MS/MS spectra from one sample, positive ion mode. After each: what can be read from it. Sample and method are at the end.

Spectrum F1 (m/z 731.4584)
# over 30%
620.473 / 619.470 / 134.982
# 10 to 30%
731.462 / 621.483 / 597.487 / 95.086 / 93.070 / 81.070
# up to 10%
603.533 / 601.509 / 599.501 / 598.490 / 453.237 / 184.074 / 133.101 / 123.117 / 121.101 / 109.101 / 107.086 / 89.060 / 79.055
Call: Low-mass fragments fit 121.101 C9H13+, 109.101 C8H13+, 107.086 C8H11+, 95.086 C7H11+, 93.070 C7H9+, 81.070 C6H9+, 79.055 C6H7+. No formula scored well. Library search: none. Eluted at 340 s.

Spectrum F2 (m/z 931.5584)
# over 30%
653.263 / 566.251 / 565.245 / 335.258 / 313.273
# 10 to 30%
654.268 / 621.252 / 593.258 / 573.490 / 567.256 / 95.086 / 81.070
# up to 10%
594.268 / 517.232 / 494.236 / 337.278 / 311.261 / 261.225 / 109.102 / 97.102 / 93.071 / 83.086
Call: Low-mass fragments fit 109.102 C8H13+, 95.086 C7H11+, 81.070 C6H9+. No formula scored well. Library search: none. Eluted at 384 s.

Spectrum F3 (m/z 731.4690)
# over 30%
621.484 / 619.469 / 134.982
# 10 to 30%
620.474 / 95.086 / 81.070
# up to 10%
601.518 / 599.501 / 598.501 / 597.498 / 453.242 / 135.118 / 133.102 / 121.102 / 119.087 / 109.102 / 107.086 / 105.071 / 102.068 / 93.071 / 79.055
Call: Low-mass fragments fit 95.086 C7H11+, 81.070 C6H9+. No formula scored well. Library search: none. Eluted at 418 s.

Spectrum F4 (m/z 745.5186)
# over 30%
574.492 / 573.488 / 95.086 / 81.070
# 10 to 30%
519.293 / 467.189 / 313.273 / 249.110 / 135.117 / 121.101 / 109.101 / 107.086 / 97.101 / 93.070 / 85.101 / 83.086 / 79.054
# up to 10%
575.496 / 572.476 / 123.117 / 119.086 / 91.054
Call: Low-mass fragments fit 135.117 C10H15+, 123.117 C9H15+, 121.101 C9H13+, 119.086 C9H11+, 109.101 C8H13+, 107.086 C8H11+, 97.101 C7H13+, 95.086 C7H11+, 93.070 C7H9+, 91.054 C7H7+, 85.101 C6H13+, 83.086 C6H11+, 81.070 C6H9+, 79.054 C6H7+. No formula scored well. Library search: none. Eluted at 324 s.

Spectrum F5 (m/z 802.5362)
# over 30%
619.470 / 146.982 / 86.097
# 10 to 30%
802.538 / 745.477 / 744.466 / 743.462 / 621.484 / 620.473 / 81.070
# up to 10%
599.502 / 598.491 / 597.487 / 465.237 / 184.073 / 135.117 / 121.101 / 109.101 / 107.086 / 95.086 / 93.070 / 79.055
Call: Likely the lipid PC 36:5 (C44H78NO8P, [M+Na]+). Another ion of the same compound would help confirm this. Confidence 0.84. Eluted at 333 s.
Peak assignments: 802.538: precursor; 745.477: C41H71NaO8P+; 743.462: C41H69NaO8P+; 146.982: C2H5NaO4P+; 121.101: C9H13+; 109.101: C8H13+; 95.086: C7H11+; 93.070: C7H9+; 86.097: C5H12N+; 81.070: C6H9+; 79.055: C6H7+

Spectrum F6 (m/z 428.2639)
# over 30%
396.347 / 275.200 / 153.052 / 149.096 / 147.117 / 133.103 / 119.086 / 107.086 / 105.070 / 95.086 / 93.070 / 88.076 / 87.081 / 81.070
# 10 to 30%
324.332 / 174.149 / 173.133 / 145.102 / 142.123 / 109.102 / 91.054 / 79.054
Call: Low-mass fragments fit 174.149 C9H20NO2+, 173.133 C13H17+, 149.096 C10H13O+, 147.117 C11H15+, 145.102 C11H13+, 142.123 C8H16NO+, 119.086 C9H11+, 109.102 C8H13+, 107.086 C8H11+, 105.070 C8H9+, 95.086 C7H11+, 93.070 C7H9+, 91.054 C7H7+, 88.076 C4H10NO+, 87.081 C5H11O+, 81.070 C6H9+, 79.054 C6H7+. Commonly read as 91.054 (benzyl or tropylium), though other structures fit. No formula scored well. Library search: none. Eluted at 323 s.

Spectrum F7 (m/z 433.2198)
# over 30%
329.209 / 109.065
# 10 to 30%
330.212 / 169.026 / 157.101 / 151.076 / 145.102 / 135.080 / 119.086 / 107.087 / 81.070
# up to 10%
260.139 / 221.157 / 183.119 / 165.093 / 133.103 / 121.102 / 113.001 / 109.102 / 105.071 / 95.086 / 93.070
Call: Ion formula probably C22H34NaO7+. Confidence 0.81. Eluted at 323 s.
Peak assignments: 329.209: C19H30NaO3+; 169.026: C9H6NaO2+; 157.101: C12H13+; 151.076: C9H11O2+; 145.102: C11H13+; 135.080: C9H11O+; 119.086: C9H11+; 109.102: C8H13+; 109.065: C7H9O+; 95.086: C7H11+; 93.070: C7H9+; 81.070: C6H9+

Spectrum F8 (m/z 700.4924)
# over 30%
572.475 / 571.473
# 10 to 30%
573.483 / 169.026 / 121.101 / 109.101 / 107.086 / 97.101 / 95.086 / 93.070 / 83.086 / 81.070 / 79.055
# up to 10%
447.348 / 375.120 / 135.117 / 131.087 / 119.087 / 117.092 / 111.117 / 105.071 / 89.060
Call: Likely formula C38H67O8P ([M+NH4]+, ion C38H71NO8P+). Confidence 0.90. Eluted at 368 s.
Peak assignments: 571.473: C37H63O4+; 447.348: C28H47O4+; 375.120: C16H24O8P+; 169.026: C4H10O5P+; 135.117: C10H15+; 121.101: C9H13+; 111.117: C8H15+; 109.101: C8H13+; 107.086: C8H11+; 97.101: C7H13+; 95.086: C7H11+; 93.070: C7H9+; 83.086: C6H11+; 81.070: C6H9+; 79.055: C6H7+
Structure candidates for C38H67O8P [M+NH4]+, most likely first: 0.30 CCC=CCC=CCC=CCCCCCCCC(=O)OC(COC(=O)CCCCCCCC=CCCCCCC)COP(=O)(O)OC; 0.04 CCC=CCC=CCC=CCC=CCCCCCCC(=O)OC(COC(=O)CCCCCCCCCCCCC)COP(=O)(O)OC; 0.03 CCC=CCC=CCC=CCCCCCCCC(=O)OCC(COP(=O)(O)OC)OC(=O)CCCCCCCC=CCCCCCC (in silico); 0.63 other

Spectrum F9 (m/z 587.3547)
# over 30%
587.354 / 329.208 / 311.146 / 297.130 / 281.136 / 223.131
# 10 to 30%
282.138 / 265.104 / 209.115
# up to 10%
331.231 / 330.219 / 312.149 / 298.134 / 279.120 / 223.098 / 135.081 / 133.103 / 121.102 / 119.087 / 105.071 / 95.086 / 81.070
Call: Low-mass fragments fit 135.081 C9H11O+, 81.070 C6H9+. No formula scored well. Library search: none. Eluted at 335 s.

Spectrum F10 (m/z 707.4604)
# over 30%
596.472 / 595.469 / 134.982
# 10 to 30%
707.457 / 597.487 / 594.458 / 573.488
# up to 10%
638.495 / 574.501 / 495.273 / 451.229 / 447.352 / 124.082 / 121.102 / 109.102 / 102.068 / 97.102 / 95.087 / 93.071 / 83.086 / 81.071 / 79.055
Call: [M+Na]+ of C38H69O8P; a weak lead is CCC=CCC=CCC=CCCCCCCCC(=O)OC(COC(=O)CCCCCCCCCCCCCCC)COP(=O)(O)OC or something close to it. Another ion of the same compound would help confirm this. Confidence 0.58. Eluted at 420 s.
Peak assignments: 707.457: precursor; 597.487: C37H66NaO4+; 134.982: CH5NaO4P+; 121.102: C9H13+; 95.087: C7H11+; 93.071: C7H9+; 81.071: C6H9+

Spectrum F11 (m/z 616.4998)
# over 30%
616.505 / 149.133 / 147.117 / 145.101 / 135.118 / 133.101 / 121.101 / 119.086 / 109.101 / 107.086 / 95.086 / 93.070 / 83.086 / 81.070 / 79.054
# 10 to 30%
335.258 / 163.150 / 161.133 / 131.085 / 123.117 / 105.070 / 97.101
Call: Ion formula probably C39H67O5+. Eluted at 385 s.

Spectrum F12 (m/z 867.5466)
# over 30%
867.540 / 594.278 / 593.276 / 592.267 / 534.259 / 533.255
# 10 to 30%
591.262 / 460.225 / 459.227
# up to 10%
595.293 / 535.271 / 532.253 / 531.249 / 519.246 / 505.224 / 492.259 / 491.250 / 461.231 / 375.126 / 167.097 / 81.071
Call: Ion formula probably C55H71N4O5+. Confidence 0.65. Eluted at 361 s.
Peak assignments: 867.540: precursor; 593.276: C35H37N4O5+; 592.267: C35H36N4O5+•; 591.262: C35H35N4O5+; 535.271: C33H35N4O3+; 533.255: C33H33N4O3+; 461.231: C29H33O5+; 459.227: C28H31N2O4+

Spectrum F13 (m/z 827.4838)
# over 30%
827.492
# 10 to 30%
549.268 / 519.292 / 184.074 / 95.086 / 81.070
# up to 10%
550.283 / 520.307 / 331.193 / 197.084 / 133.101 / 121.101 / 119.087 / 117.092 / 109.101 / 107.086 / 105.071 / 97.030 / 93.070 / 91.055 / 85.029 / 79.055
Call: Low-mass fragments fit 133.101 C10H13+, 121.101 C9H13+, 109.101 C8H13+, 107.086 C8H11+, 95.086 C7H11+, 93.070 C7H9+, 81.070 C6H9+, 79.055 C6H7+. No formula scored well. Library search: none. Eluted at 343 s.

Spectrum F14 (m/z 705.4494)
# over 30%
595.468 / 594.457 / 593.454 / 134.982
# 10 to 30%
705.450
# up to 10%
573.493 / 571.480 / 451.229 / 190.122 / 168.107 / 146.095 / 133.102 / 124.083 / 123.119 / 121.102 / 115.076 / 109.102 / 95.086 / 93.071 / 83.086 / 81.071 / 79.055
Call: Likely CCC=CCC=CCC=CCCCCCCCC(=O)OC(COC(=O)CCCCCCCC=CCCCCCC)COP(=O)(O)OC or a close isomer (C38H67O8P, [M+Na]+). Confidence 0.89. Eluted at 404 s.
Peak assignments: 705.450: precursor; 595.468: C37H64NaO4+; 134.982: CH5NaO4P+; 95.086: C7H11+; 93.071: C7H9+; 83.086: C6H11+; 81.071: C6H9+

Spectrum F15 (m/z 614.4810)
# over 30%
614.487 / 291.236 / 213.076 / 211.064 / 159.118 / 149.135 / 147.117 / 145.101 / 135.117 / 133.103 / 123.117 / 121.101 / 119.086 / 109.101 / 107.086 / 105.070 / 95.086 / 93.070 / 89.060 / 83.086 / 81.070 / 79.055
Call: Low-mass fragments fit 159.118 C12H15+, 147.117 C11H15+, 145.101 C11H13+, 135.117 C10H15+, 123.117 C9H15+, 121.101 C9H13+, 119.086 C9H11+, 109.101 C8H13+, 107.086 C8H11+, 105.070 C8H9+, 95.086 C7H11+, 93.070 C7H9+, 89.060 C4H9O2+, 83.086 C6H11+, 81.070 C6H9+, 79.055 C6H7+. Commonly read as 89.060 (polyethylene glycol unit), though other structures fit. No formula scored well. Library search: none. Eluted at 367 s.

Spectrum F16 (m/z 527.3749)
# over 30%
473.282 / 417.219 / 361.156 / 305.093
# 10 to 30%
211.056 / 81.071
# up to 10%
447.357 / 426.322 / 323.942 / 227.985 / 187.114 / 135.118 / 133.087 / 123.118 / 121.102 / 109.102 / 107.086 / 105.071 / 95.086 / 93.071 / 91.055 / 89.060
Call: Ion formula probably C33H51O5+. A better scan would help confirm this. Much of the strong signal is not assigned to this ion. Eluted at 356 s.

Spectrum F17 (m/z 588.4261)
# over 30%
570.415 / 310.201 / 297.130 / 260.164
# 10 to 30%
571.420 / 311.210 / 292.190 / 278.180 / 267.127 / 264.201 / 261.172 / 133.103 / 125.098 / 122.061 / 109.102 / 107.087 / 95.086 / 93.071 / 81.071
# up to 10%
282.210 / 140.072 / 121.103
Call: Losses from the precursor: H2O to 570.415. No formula scored well. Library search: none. Eluted at 349 s.

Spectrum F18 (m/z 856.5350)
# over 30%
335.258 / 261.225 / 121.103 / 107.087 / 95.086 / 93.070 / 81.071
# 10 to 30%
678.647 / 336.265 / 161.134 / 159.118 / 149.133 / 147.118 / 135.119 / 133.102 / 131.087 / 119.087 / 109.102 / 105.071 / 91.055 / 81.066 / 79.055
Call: Low-mass fragments fit 133.102 C10H13+, 105.071 C8H9+, 95.086 C7H11+, 93.070 C7H9+, 91.055 C7H7+. No formula scored well. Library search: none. Eluted at 402 s.

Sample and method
Sample origin: Zea mays with Bacillus subtilis
Acquired on: Q-Exactive
Preparation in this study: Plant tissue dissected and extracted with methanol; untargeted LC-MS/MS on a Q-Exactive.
Material: corn plant tissue
Treatment: Bacillus subtilis inoculation
Extract: methanol
Dataset: Corn-Bacillus Interaction V
Accession: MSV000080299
